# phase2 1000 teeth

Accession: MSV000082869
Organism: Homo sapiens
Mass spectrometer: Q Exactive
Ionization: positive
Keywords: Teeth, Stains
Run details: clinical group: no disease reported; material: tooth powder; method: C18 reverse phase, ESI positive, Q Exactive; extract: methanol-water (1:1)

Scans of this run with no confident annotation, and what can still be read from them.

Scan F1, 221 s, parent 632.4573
{"peakList": [[75.044, 56, "C3H7O2+"], [85.065, 3], [87.044, 5, "C4H7O2+"], [89.060, 6, "C4H9O2+"], [91.039, 7, "C3H7O3+"], [97.065, 22, "C6H9O+"], [99.080, 28, "C6H11O+"], [101.096, 5, "C6H13O+"], [113.060, 40, "C6H9O2+"], [115.075, 80, "C6H11O2+"], [117.091, 50, "C6H13O2+"], [131.070, 5, "C6H11O3+"], [133.086, 100, "C6H13O3+"], [173.117, 69, "C9H17O3+"], [175.133, 15, "C9H19O3+"], [191.127, 56, "C9H19O4+"], [231.158, 8, "C12H23O4+"], [233.174, 3], [249.169, 25, "C12H25O5+"], [287.127, 3], [307.211, 15, "C15H31O6+"], [331.153, 6], [365.253, 7], [437.217, 5], [447.346, 7], [465.210, 4], [615.431, 8, "C30H63O12+ (NH3 lost)"]]}
Best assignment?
Tentatively CC(O)COC(C)COC(C)COC(COCC(C)OCC(C)OC(C)CO)COCC(C)OCC(C)OC(C)CO or a related isomer (C30H62O12, [M+NH4]+).

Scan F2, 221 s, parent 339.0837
{"peakList": [[113.060, 2, "C6H9O2+"], [146.060, 7], [277.047, 51, "C15H10NaO4+ (C2H6O2 lost)"], [322.084, 6], [339.085, 100, "precursor"]]}
Which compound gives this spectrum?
Best ion formula, uncertain: C17H16NaO6+.

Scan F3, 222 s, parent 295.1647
{"peakList": [[83.086, 14, "C6H11+"], [88.039, 10, "C3H6NO2+"], [95.049, 72, "C6H7O+"], [98.096, 19, "C6H12N+"], [126.091, 71, "C7H12NO+"], [143.118, 100, "C7H15N2O+"], [169.097, 3], [187.107, 10, "C8H15N2O3+"], [191.070, 5, "C11H11O3+"], [201.123, 55, "C9H17N2O3+ (C6H6O lost)"], [233.117, 4], [263.138, 9, "C14H19N2O3+ (CH4O lost)"], [277.216, 4]]}
What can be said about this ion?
C15H23N2O4+; most likely C15H22N2O4 as [M+H]+. No structure assigned.

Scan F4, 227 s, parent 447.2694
{"peakList": [[85.028, 5, "C4H5O2+"], [113.060, 12, "C6H9O2+"], [143.070, 100, "C7H11O3+"], [168.138, 7, "C10H18NO+"], [185.165, 14, "C10H21N2O+"], [243.206, 12, "C13H27N2O2+"], [269.186, 39, "C14H25N2O3+"], [287.196, 10, "C14H27N2O4+"], [345.238, 12, "C17H33N2O5+"]]}
What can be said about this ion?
Best ion formula, uncertain: C21H39N2O8+.

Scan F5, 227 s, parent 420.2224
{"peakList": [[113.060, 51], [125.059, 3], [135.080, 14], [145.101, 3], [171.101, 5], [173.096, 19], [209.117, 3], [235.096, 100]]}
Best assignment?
The ion is C19H34NO9+. This scan alone may not settle the call. Some main peaks are unassigned, so the spectrum may be mixed.

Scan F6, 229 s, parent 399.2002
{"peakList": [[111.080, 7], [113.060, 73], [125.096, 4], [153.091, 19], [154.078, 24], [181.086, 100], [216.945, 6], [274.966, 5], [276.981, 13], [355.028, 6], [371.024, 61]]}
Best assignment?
Fragments with one fitting formula: 113.060 C6H9O2+, 111.080 C7H11O+. No confident formula. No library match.

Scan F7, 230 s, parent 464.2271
{"peakList": [[87.044, 4], [107.049, 5, "C7H7O+"], [113.060, 5, "C6H9O2+"], [129.054, 11, "C6H9O3+"], [135.080, 100, "C9H11O+"], [175.060, 6, "C7H11O5+"], [179.106, 92, "C11H15O2+"], [277.107, 3], [295.117, 3], [309.132, 10, "C16H21O6+"], [411.180, 4, "C24H27O6+ (2 H2O + NH3 lost)"], [429.190, 6, "C24H29O7+ (H2O + NH3 lost)"]]}
Which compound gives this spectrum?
Best ion formula, uncertain: C24H34NO8+.

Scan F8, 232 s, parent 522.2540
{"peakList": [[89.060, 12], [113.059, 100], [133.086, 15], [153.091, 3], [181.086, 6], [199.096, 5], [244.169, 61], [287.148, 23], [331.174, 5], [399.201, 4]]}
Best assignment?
Formula candidates: C23H40NO12+ (97% of fragment height). If right, neutral C23H36O12, [M+NH4]+. If C23H40NO12+: fragment formulas: 399.201 C20H31O8+, 331.174 C16H27O7+, 287.148 C14H23O6+, 244.169 C16H22NO+, 199.096 C10H15O4+, 181.086 C10H13O3+, 133.086 C6H13O3+, 113.059 C6H9O2+, 89.060 C4H9O2+. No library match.

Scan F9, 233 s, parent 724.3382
{"peakList": [[83.049, 4, "C5H7O+"], [101.060, 3], [111.044, 12, "C6H7O2+"], [129.054, 5, "C6H9O3+"], [155.070, 61, "C8H11O3+"], [173.081, 100, "C8H13O4+"], [217.107, 39, "C10H17O5+"], [345.154, 39, "C16H25O8+"], [389.180, 12, "C18H29O9+"], [517.227, 8, "C24H37O12+"], [689.301, 5, "C32H49O16+ (H2O + NH3 lost)"]]}
What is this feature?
C32H54NO17+; most likely C32H50O17 as [M+NH4]+. No structure assigned.

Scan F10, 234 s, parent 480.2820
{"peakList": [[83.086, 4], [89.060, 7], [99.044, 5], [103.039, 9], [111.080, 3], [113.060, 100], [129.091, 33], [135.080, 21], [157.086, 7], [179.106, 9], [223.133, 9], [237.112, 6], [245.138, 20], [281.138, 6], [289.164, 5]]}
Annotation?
Fragments with one fitting formula: 157.086 C8H13O3+, 135.080 C9H11O+, 129.091 C7H13O2+, 113.060 C6H9O2+, 103.039 C4H7O3+, 99.044 C5H7O2+, 89.060 C4H9O2+. No confident formula. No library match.

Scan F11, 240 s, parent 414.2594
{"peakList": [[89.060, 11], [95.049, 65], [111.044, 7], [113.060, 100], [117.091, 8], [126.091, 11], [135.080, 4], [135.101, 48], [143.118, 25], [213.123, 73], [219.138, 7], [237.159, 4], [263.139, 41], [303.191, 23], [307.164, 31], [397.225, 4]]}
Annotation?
Fragments with one fitting formula: 143.118 C7H15N2O+, 135.101 C6H15O3+, 126.091 C7H12NO+, 117.091 C6H13O2+, 113.060 C6H9O2+, 111.044 C6H7O2+, 95.049 C6H7O+, 89.060 C4H9O2+. Formula candidates: C20H36N3O6+ (83% of fragment height). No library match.

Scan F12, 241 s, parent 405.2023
{"peakList": [[95.085, 3], [113.060, 71, "C6H9O2+"], [114.063, 29], [116.034, 12], [123.080, 5, "C8H11O+"], [124.084, 4], [135.080, 100, "C9H11O+"], [141.091, 4], [179.106, 4], [213.112, 3], [214.115, 4], [250.107, 36], [255.065, 4], [299.091, 8]]}
Which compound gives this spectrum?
Best ion formula, uncertain: C21H34KO5+. This ion alone may not settle the call.

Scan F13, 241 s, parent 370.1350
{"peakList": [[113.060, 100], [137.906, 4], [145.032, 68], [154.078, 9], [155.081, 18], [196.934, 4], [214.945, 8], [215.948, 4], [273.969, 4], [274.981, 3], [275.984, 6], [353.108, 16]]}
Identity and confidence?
Neutral losses: NH3 to 353.108. Fragments with one fitting formula: 113.060 C6H9O2+. Formula candidates: C17H25ClN3O2S+ (60% of fragment height). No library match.

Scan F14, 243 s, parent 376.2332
{"peakList": [[89.060, 10, "C4H9O2+"], [91.054, 6, "C7H7+"], [95.085, 20, "C7H11+"], [107.049, 11, "C7H7O+"], [113.060, 78, "C6H9O2+"], [113.096, 98, "C7H13O+"], [115.075, 9, "C6H11O2+"], [117.070, 5, "C9H9+"], [121.065, 5, "C8H9O+"], [127.075, 10, "C7H11O2+"], [129.054, 6, "C6H9O3+"], [131.049, 15, "C9H7O+"], [133.065, 6, "C9H9O+"], [133.086, 16, "C6H13O3+"], [135.080, 7, "C9H11O+"], [141.091, 38, "C8H13O2+"], [145.065, 49, "C10H9O+"], [145.101, 16, "C11H13+"], [147.080, 45, "C10H11O+"], [149.059, 5, "C9H9O2+"], [155.085, 6, "C12H11+"], [158.072, 16, "C11H10O+•"], [159.080, 4, "C11H11O+"], [161.096, 7, "C11H13O+"], [173.096, 30, "C12H13O+"], [185.117, 63, "C10H17O3+"], [191.106, 100, "C12H15O2+"], [359.207, 8, "C18H31O7+ (NH3 lost)"]]}
What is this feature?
C18H34NO7+; most likely C18H30O7 as [M+NH4]+. No structure assigned. This scan alone may not settle the call.

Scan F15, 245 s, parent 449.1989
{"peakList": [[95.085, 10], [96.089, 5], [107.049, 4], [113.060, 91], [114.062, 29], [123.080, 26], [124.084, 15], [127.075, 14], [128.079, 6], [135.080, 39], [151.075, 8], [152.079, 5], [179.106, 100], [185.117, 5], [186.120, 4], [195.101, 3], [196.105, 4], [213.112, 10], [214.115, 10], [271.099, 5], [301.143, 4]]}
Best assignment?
Fragments with one fitting formula: 135.080 C9H11O+, 127.075 C7H11O2+, 123.080 C8H11O+, 113.060 C6H9O2+, 95.085 C7H11+. No confident formula. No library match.

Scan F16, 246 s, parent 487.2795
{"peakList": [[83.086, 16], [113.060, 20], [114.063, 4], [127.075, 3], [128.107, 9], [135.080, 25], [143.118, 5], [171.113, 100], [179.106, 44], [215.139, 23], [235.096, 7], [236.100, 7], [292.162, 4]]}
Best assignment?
Formula candidates: C27H39N2O6+ (94% of fragment height). If C27H39N2O6+: main product ions: 235.096 C13H15O4+, 215.139 C10H19N2O3+, 179.106 C11H15O2+, 171.113 C8H15N2O2+, 143.118 C7H15N2O+, 135.080 C9H11O+, 128.107 C7H14NO+, 113.060 C6H9O2+, 83.086 C6H11+. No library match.

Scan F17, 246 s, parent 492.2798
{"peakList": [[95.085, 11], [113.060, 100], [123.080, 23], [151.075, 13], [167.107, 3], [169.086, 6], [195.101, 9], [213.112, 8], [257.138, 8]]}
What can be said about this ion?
Formula candidates: C23H42NO10+ (100% of fragment height). If right, neutral C23H38O10, [M+NH4]+. If C23H42NO10+: fragment formulas: 257.138 C13H21O5+, 213.112 C11H17O4+, 195.101 C11H15O3+, 169.086 C9H13O3+, 151.075 C9H11O2+, 123.080 C8H11O+, 113.060 C6H9O2+, 95.085 C7H11+. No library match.

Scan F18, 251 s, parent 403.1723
{"peakList": [[81.070, 2], [87.044, 2, "C4H7O2+"], [89.060, 3, "C4H9O2+"], [113.060, 50, "C6H9O2+"], [114.063, 19], [123.117, 11, "C9H15+"], [124.120, 7], [129.054, 2], [131.070, 9, "C6H11O3+"], [132.074, 2], [133.086, 2], [135.080, 10, "C9H11O+"], [136.084, 2], [151.112, 4, "C10H15O+"], [152.115, 3], [153.054, 2], [169.122, 7, "C10H17O2+"], [170.126, 7], [179.106, 11, "C11H15O2+"], [217.107, 6, "C10H17O5+"], [218.110, 5], [241.104, 13, "C10H18NaO5+"], [279.158, 3, "C16H23O4+"], [280.162, 11], [386.226, 6], [403.172, 100, "precursor"]]}
Annotation?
Best ion formula, uncertain: C20H28NaO7+.

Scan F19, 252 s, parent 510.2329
{"peakList": [[113.060, 100, "C6H9O2+"], [134.060, 5, "C8H8NO+"], [152.071, 20, "C8H10NO2+"], [180.102, 85, "C10H14NO2+"], [206.081, 7, "C11H12NO3+"], [218.081, 3], [248.128, 5, "C14H18NO3+"], [264.123, 91, "C14H18NO4+"]]}
Identity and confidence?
Best ion formula, uncertain: C25H36NO10+.
